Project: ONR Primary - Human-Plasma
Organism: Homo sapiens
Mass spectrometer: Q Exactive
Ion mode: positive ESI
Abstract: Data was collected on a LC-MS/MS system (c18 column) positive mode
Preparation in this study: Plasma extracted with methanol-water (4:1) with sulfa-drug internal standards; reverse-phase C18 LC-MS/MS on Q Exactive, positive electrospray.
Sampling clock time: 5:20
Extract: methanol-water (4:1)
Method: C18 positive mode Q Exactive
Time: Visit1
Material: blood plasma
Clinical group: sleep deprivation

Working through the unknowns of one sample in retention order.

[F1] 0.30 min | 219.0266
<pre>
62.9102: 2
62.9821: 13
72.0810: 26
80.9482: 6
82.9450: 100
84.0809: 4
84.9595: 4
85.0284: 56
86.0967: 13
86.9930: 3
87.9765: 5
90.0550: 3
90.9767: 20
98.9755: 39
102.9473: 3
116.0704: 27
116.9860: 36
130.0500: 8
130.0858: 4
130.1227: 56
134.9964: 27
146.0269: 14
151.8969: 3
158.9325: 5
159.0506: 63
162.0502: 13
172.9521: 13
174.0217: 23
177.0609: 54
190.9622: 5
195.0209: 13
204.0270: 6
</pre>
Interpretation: Low-mass fragments fit 130.0500 C5H8NO3+, 85.0284 C4H5O2+.

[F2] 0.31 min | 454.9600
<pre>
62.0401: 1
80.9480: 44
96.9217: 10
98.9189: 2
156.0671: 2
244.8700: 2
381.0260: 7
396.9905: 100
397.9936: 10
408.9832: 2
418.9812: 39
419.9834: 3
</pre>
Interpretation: Reads as inorganic or metal-containing ion. A better scan would help confirm this. (p = 0.77)

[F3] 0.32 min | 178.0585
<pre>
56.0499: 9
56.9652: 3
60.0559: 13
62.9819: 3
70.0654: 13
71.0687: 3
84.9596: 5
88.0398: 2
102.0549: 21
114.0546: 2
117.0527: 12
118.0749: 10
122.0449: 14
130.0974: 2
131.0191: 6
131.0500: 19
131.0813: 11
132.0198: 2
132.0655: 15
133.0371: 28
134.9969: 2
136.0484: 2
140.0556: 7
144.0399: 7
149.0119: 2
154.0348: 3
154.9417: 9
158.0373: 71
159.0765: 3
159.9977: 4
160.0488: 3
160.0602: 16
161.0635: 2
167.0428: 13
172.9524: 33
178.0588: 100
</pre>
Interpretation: Ion formula C6H9N3NaO2+; adduct and structure open.

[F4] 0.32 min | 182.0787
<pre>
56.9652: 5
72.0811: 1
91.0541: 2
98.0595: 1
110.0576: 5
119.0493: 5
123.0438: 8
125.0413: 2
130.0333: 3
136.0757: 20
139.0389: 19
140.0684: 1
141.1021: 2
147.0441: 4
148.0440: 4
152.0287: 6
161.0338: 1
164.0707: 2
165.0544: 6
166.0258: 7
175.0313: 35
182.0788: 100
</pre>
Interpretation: Ion formula probably C7H13NNaO3+.

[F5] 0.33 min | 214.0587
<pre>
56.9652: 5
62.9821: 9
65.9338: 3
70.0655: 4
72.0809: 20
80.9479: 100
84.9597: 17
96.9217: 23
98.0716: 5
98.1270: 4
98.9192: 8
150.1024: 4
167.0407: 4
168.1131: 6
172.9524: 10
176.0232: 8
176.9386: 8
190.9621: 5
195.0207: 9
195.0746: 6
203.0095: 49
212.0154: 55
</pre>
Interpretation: Unassigned.

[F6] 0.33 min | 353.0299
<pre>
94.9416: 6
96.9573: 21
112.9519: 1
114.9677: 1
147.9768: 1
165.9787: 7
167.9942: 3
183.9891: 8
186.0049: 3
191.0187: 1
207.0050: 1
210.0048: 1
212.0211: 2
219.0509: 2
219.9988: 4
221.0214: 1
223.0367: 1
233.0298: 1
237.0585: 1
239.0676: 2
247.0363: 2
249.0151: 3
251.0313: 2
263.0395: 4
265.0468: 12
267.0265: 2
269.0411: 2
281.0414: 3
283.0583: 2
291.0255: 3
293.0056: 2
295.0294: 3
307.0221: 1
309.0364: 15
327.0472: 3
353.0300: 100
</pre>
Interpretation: Likely calcium adduct ion: CaC13H12N3O5Na+. (p = 0.70)

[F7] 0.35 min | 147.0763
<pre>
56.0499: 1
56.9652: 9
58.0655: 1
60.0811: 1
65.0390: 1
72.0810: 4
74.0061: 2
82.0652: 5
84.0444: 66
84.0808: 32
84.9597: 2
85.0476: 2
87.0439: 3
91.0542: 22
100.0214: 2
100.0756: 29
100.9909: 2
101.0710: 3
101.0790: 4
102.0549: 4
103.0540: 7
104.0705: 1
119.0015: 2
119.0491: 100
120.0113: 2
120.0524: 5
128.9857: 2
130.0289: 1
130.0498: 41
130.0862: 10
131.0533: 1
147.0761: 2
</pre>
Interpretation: Ion formula C5H11N2O3+; adduct and structure open.

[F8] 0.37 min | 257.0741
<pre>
60.0812: 2
84.9596: 5
85.0284: 3
86.0965: 8 = C5H12N+
97.0283: 6 = C5H5O2+
100.0756: 1
104.1069: 90 = C5H14NO+
108.0442: 5 = C6H6NO+
112.0394: 2
124.0373: 1
124.9997: 8
125.0707: 10 = C6H9N2O+
140.0676: 9 = C5H11NNaO2+
143.0578: 1
156.0263: 2
158.9971: 1
167.0797: 1
172.9518: 2
181.0576: 1
182.0422: 1
184.0734: 5
199.0686: 2
203.0094: 1
212.0160: 4 = C6H7NNaO6+
212.1278: 4
214.9618: 1
216.0535: 1
224.0804: 2
227.0643: 5 = C7H12N2NaO5+
234.0651: 4
239.0395: 2
239.0639: 51 = C8H12N2NaO5+
239.9937: 1
240.0661: 2
240.0867: 8
257.0742: 100 = precursor
</pre>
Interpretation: Ion formula probably C8H14N2NaO6+. (p = 0.53).
Chance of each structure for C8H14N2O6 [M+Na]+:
Ethylenediaminetriacetic acid, O=C(O)CNCCN(CC(=O)O)CC(=O)O (0.43)
not listed (0.57)

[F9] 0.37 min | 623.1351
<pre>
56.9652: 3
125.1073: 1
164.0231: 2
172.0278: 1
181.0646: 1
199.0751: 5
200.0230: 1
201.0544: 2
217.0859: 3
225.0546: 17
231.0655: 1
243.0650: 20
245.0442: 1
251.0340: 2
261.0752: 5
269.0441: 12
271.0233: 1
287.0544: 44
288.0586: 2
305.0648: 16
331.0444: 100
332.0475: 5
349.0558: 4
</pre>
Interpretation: Ranked ion formulas (unconfirmed): C29H28NaO14+ (score 0.10, explains 92%).

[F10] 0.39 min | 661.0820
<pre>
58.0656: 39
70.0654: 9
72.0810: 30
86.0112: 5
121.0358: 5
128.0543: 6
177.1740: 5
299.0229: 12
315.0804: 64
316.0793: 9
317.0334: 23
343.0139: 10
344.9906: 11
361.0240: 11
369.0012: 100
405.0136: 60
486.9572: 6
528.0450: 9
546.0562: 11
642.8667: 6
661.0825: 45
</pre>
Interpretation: Low-mass fragments fit 72.0810 C4H10N+, 70.0654 C4H8N+, 58.0656 C3H8N+. Ranked ion formulas (unconfirmed): C18H26N2NaO23+ (score 0.08, explains 89%).

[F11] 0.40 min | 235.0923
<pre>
56.0499: 28 = C3H6N+
58.0656: 1
74.0602: 3
86.0601: 4
88.0393: 4
102.0549: 100 = C4H8NO2+ (piece *CCNCC(=O)O)
103.0581: 2
114.0548: 4 = C5H8NO2+
132.0654: 33 = C5H10NO3+
134.0447: 1
143.0814: 4
160.0603: 36 = C6H10NO4+ (piece *CCN(CC(=O)O)CC(=O)O)
161.0638: 1
171.0763: 2
189.0868: 21 = C7H13N2O4+
217.0818: 13 = C8H13N2O5+
235.0923: 20 = precursor
</pre>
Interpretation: [M+H]+ of C8H14N2O6, probably Ethylenediaminetriacetic acid, O=C(O)CNCCN(CC(=O)O)CC(=O)O. (p = 0.71).
Chance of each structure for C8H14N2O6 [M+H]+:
Ethylenediaminetriacetic acid, O=C(O)CNCCN(CC(=O)O)CC(=O)O (0.71)
not listed (0.29)

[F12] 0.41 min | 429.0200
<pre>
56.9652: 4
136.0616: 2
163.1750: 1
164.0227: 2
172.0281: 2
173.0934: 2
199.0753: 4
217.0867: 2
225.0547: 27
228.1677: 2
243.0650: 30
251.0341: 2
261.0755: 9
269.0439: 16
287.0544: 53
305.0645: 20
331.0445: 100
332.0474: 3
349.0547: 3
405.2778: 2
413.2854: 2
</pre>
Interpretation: Ranked ion formulas (unconfirmed): C10H15N4O11P2+ (score 0.54, explains 80%). If right, neutral C10H14N4O11P2, [M+H]+. Assuming C10H15N4O11P2+: peaks explained: 331.0445 C10H12N4O7P+, 305.0645 C9H14N4O6P+, 287.0544 C9H12N4O5P+, 261.0755 C8H14N4O4P+, 243.0650 C8H12N4O3P+.

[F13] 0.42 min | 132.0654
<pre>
56.0499: 19 = C3H6N+
58.0656: 1
60.0448: 6 = C2H6NO+
61.0111: 1
69.0701: 3
72.9373: 1
74.0602: 45 = C3H8NO+
86.0601: 17 = C4H8NO+
86.0965: 100
87.0264: 2
87.0553: 2
87.0997: 3
88.0393: 3
90.0549: 62 = C3H8NO2+
91.0580: 1
102.0549: 12 = C4H8NO2+
104.0704: 2
114.0661: 2
132.0655: 15 = precursor
</pre>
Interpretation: Ion formula C5H10NO3+; adduct and structure open. Class: Carboxylic acids and derivatives. Possibly formed in the source. (p = 1.00)

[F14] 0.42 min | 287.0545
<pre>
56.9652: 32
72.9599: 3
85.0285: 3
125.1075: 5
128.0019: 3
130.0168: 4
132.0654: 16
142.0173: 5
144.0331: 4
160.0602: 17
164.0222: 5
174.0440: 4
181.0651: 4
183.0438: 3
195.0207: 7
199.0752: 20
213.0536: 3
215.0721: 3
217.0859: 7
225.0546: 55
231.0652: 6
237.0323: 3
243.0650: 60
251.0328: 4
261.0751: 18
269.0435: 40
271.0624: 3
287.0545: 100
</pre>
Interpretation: Losses from the precursor: H2O to 269.0435, CO2 to 243.0650. Low-mass fragments fit 132.0654 C5H10NO3+, 85.0285 C4H5O2+.

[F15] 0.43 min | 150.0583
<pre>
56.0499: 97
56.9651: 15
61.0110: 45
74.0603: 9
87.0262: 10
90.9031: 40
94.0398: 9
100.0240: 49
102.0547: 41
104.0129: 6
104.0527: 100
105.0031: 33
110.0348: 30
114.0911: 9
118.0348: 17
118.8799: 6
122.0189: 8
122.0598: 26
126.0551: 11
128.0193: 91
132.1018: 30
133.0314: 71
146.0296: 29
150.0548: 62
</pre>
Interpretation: [M+H]+ of C5H11NO2S: Methionine, CSCCC(N)C(=O)O.

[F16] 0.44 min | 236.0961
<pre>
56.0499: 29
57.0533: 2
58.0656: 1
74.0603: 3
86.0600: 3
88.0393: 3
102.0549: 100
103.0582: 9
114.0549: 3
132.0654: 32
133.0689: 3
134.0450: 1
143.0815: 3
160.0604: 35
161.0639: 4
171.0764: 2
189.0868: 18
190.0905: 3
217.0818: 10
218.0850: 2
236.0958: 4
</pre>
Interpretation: Tentatively Ethylenediaminetriacetic acid, O=C(O)CNCCN(CC(=O)O)CC(=O)O (C8H14N2O6, [M+H]+). What was isolated is the M+1 isotope of that ion. (p = 0.66)
